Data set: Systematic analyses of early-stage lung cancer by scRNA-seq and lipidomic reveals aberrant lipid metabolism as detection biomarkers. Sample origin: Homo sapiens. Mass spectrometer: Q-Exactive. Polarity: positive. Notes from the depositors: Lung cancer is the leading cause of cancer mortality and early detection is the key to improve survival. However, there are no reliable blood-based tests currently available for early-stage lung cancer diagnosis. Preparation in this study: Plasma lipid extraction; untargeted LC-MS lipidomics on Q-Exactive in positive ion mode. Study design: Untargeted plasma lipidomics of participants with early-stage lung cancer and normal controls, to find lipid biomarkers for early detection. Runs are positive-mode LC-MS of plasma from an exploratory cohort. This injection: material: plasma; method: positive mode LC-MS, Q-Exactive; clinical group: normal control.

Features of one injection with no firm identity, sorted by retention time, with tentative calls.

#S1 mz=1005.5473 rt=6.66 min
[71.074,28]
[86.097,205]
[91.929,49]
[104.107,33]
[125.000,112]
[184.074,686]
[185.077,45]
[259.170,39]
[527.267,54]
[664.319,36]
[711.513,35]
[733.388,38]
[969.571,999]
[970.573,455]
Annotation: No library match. No formula scored well. Precursor loses HCl to 969.571. Low-mass fragments fit 86.097 C5H12N+.

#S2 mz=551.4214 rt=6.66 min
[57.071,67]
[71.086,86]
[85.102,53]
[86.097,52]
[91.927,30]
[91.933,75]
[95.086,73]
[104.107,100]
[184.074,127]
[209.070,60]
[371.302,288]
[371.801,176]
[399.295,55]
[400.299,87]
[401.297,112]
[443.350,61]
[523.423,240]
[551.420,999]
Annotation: Ion formula probably C28H60N2O6P+. This scan alone may not settle the call.

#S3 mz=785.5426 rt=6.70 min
[57.071,52] <C4H9+>
[59.061,76] <C2H7N2+>
[81.070,60] <C6H9+>
[86.097,54] <C5H12N+>
[91.930,50]
[95.086,48] <C7H11+>
[125.000,71] <C2H6O4P+>
[161.030,676]
[184.074,637]
[228.944,60]
[361.280,214]
[362.284,64]
[399.295,370]
[427.291,214]
[665.554,49]
[732.709,52]
[739.589,63]
[785.551,999] <C42H78N2O9P+ (precursor)>
Annotation: Ion formula probably C42H78N2O9P+. This scan alone may not settle the call. Estimated probability 0.61.

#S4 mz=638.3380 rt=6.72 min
[57.071,249] <C4H9+>
[147.117,110] <C11H15+>
[159.080,86] <C11H11O+>
[215.143,129] <C15H19O+>
[223.052,922]
[224.055,76]
[241.062,155] <C11H14O4P+>
[271.206,208] <C19H27O+>
[279.115,351]
[297.124,71]
[335.177,146]
[397.058,72]
[453.124,325] <C21H27O7P2+>
[509.186,515] <C25H35O7P2+>
[510.188,79]
[565.249,267] <C29H43O7P2+>
[621.311,999] <C33H51O7P2+>
[622.315,270]
Annotation: [M+NH4]+ of C33H50O7P2; best candidate, uncertain: CC(C)(C)c1ccc(OP2OCC3(CO2)COP(=O)(Oc2ccc(C(C)(C)C)cc2C(C)(C)C)OC3)c(C(C)(C)C)c1. Estimated probability 0.55.
Possible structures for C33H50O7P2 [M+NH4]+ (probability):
CC(C)(C)c1ccc(OP2OCC3(CO2)COP(=O)(Oc2ccc(C(C)(C)C)cc2C(C)(C)C)OC3)c(C(C)(C)C)c1: 55%
something else: 45%

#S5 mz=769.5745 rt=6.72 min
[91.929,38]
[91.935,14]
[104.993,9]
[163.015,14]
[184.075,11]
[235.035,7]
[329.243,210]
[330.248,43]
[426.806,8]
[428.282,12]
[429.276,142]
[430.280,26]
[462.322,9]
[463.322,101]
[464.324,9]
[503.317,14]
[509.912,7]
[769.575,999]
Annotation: Ion formula probably C42H83NaO8P+. This ion alone may not settle the call.

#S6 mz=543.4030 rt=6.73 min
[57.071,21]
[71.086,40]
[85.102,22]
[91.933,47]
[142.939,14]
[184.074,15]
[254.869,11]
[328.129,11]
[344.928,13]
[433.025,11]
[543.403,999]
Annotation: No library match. No formula scored well. Low-mass fragments fit 85.102 C6H13+, 71.086 C5H11+, 57.071 C4H9+.

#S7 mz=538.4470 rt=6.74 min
[67.055,359] <C5H7+>
[69.071,481] <C5H9+>
[81.071,486] <C6H9+>
[83.050,226] <C5H7O+>
[83.086,349] <C6H11+>
[93.071,309] <C7H9+>
[95.086,565] <C7H11+>
[97.102,322] <C7H13+>
[101.060,529] <C5H9O2+>
[109.101,301] <C8H13+>
[111.044,434] <C6H7O2+>
[119.086,210] <C9H11+>
[129.055,222] <C6H9O3+>
[391.357,258] <C26H47O2+>
[465.332,304]
[503.409,612] <C32H55O4+>
[521.421,999] <C32H57O5+>
[522.425,356]
Annotation: Ion formula probably C32H60NO5+. This scan alone may not settle the call. Estimated probability 0.74.

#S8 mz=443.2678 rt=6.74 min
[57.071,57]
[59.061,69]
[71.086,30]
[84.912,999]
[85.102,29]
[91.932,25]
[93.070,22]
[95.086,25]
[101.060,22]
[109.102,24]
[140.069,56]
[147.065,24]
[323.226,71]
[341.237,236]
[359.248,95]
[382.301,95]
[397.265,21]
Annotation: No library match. No formula scored well. Low-mass fragments fit 59.061 C2H7N2+, 57.071 C4H9+.

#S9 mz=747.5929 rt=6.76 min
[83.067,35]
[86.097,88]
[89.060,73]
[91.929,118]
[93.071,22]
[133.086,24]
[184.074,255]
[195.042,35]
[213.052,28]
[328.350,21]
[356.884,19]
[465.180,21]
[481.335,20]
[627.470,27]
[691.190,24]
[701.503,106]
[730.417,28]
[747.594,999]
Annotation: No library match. No formula scored well. Low-mass fragments fit 93.071 C7H9+, 89.060 C4H9O2+, 86.097 C5H12N+. Often a marker: 89.060 (polyethylene glycol unit); isomers are possible.

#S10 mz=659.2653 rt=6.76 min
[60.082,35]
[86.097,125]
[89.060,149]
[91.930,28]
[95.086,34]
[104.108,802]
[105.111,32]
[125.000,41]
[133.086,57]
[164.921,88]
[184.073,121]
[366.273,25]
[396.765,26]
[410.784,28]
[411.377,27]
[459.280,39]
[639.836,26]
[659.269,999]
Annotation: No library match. No formula scored well. Low-mass fragments fit 104.108 C5H14NO+, 89.060 C4H9O2+, 86.097 C5H12N+. Often a marker: 104.108 (choline), 89.060 (polyethylene glycol unit); isomers are possible.

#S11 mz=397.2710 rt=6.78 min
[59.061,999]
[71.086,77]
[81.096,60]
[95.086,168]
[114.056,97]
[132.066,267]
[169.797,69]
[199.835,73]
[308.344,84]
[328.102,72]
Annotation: Composition C21H42KO4+; not identified further. This ion alone may not settle the call. Much of the strong signal is not assigned to this ion.

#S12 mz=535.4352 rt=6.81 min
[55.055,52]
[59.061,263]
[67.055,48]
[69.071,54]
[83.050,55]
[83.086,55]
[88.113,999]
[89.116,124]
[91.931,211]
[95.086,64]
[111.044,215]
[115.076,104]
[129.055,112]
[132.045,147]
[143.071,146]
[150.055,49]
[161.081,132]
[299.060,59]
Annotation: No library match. No formula scored well. Low-mass fragments fit 95.086 C7H11+, 88.113 C5H14N+, 83.086 C6H11+, 69.071 C5H9+, 59.061 C2H7N2+, 55.055 C4H7+.

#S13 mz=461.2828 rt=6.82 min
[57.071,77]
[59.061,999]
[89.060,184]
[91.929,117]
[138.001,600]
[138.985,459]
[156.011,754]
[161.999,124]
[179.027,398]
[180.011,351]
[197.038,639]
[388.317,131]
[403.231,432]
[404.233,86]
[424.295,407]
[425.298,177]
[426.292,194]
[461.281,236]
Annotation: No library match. No formula scored well. Low-mass fragments fit 89.060 C4H9O2+, 59.061 C2H7N2+, 57.071 C4H9+. Often a marker: 89.060 (polyethylene glycol unit); isomers are possible.

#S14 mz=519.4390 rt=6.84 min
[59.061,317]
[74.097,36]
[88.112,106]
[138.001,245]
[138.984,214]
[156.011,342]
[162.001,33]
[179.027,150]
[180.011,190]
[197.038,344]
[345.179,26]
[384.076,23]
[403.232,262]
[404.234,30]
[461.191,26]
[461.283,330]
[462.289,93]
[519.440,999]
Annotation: Ion formula probably C31H60NaO4+. This ion alone may not settle the call. Much of the strong signal is not assigned to this ion.

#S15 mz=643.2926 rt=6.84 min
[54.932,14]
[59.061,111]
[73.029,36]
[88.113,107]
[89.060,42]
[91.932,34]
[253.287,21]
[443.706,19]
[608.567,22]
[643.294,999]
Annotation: Ion formula probably C33H50NaO7P2+. This ion alone may not settle the call.

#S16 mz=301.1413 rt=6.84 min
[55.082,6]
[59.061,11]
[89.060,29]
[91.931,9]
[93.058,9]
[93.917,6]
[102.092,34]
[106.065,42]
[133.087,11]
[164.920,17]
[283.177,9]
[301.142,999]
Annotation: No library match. No formula scored well. Low-mass fragments fit 106.065 C7H8N+, 89.060 C4H9O2+, 59.061 C2H7N2+. Often a marker: 89.060 (polyethylene glycol unit); isomers are possible.

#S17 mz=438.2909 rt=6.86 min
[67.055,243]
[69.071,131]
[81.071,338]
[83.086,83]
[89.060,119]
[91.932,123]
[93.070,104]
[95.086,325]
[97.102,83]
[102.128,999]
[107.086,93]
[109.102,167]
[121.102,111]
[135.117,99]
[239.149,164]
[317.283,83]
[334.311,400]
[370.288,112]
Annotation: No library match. No formula scored well. Low-mass fragments fit 135.117 C10H15+, 121.102 C9H13+, 109.102 C8H13+, 107.086 C8H11+, 102.128 C6H16N+, 97.102 C7H13+, 95.086 C7H11+, 93.070 C7H9+, 89.060 C4H9O2+, 83.086 C6H11+, 81.071 C6H9+, 69.071 C5H9+, 67.055 C5H7+.

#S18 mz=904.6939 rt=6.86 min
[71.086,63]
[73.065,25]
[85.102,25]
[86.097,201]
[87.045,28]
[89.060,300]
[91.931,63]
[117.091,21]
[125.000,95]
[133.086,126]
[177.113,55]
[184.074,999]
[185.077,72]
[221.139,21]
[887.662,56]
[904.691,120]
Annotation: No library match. No formula scored well. Low-mass fragments fit 89.060 C4H9O2+, 86.097 C5H12N+, 71.086 C5H11+. Often a marker: 89.060 (polyethylene glycol unit); isomers are possible.

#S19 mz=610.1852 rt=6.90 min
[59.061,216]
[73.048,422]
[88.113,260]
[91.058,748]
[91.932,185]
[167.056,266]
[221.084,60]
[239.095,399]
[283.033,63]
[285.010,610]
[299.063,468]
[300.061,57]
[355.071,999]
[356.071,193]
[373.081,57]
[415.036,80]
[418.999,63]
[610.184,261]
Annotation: Reads as siloxane background ion. Estimated probability 0.95.

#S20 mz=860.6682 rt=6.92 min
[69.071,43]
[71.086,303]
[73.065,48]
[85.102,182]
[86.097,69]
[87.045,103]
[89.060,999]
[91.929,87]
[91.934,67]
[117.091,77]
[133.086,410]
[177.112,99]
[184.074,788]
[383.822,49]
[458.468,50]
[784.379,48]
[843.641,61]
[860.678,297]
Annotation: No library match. No formula scored well. Low-mass fragments fit 89.060 C4H9O2+, 87.045 C4H7O2+, 86.097 C5H12N+, 85.102 C6H13+, 71.086 C5H11+. Often a marker: 89.060 (polyethylene glycol unit); isomers are possible.

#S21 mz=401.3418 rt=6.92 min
[57.071,45] <C4H9+>
[59.061,136]
[67.055,57] <C5H7+>
[69.071,49] <C5H9+>
[71.086,52] <C5H11+>
[81.070,144] <C6H9+>
[83.086,39] <C6H11+>
[85.102,50] <C6H13+>
[88.113,61]
[91.932,195]
[95.086,142] <C7H11+>
[109.101,55] <C8H13+>
[147.117,47] <C11H15+>
[159.117,53] <C12H15+>
[175.112,59] <C12H15O+>
[208.911,38]
[383.331,147] <C27H43O+>
[401.342,999] <C27H45O2+ (precursor)>
Annotation: Likely formula C27H44O2 ([M+H]+, ion C27H45O2+). Estimated probability 0.86.
Possible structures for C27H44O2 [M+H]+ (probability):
7-Oxocholesterol, CC(C)CCCC(C)C1CCC2C3C(=O)C=C4CC(O)CCC4(C)C3CCC12C: 48%
CC(C)CCCC(C)C1CCC2C3CCC45OC4C(=O)CCC5(C)C3CCC12C: 8%
CC(C)CCCC(C)C1CCC2C3C(C=O)=C4CC(O)CCC4(C)C3CCC12C: 5%
CC(C)CCCC(C)C1CCC2C3CCC4CC(=O)CCC4(C)C3C(=O)CC12C: 4%
CC(C)CCCC(C)C1CCC2C3CCC4CC(=O)C5OC5C4(C)C3CCC12C: 4%
something else: 31%

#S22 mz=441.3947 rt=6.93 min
[55.055,40] <C4H7+>
[57.071,414] <C4H9+>
[59.061,999]
[69.071,50] <C5H9+>
[71.086,558] <C5H11+>
[81.070,71] <C6H9+>
[83.050,57] <C5H7O+>
[85.102,228] <C6H13+>
[88.113,175]
[91.933,55]
[95.086,67] <C7H11+>
[101.060,345] <C5H9O2+>
[109.101,42] <C8H13+>
[111.044,288] <C6H7O2+>
[129.055,353] <C6H9O3+>
[147.066,296] <C6H11O4+>
[311.258,49] <C19H35O3+>
[335.314,61]
Annotation: Likely formula C27H52O4 ([M+H]+, ion C27H53O4+). Class: Fatty Acyls. Estimated probability 0.89.
Possible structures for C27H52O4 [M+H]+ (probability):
CCCCCCCCCCCCCOC(=O)CCCCC(=O)OCCCCCCCC (in silico): 14%
something else: 86%

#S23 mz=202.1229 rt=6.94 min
[145.089,8]
[173.084,15]
[174.092,400] <C11H12NO+>
[175.095,32]
[202.123,999] <C13H16NO+ (precursor)>
Annotation: [M+H]+ of C13H15NO; best candidate, uncertain: 6-ethoxy-2,4-dimethylquinoline, CCOc1ccc2nc(C)cc(C)c2c1. Class: Quinolines and derivatives. Estimated probability 0.67.
Possible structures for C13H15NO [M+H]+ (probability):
6-ethoxy-2,4-dimethylquinoline, CCOc1ccc2nc(C)cc(C)c2c1: 67%
something else: 33%

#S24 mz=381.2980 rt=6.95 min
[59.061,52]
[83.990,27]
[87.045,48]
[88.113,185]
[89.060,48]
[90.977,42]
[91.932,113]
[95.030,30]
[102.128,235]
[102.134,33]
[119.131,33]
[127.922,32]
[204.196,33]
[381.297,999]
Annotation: Composition C21H42NaO4+; not identified further. This ion alone may not settle the call.

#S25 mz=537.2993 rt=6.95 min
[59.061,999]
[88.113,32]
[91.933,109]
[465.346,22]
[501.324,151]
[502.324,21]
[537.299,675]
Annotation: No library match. No formula scored well. Precursor loses HCl to 501.324. Low-mass fragments fit 59.061 C2H7N2+.
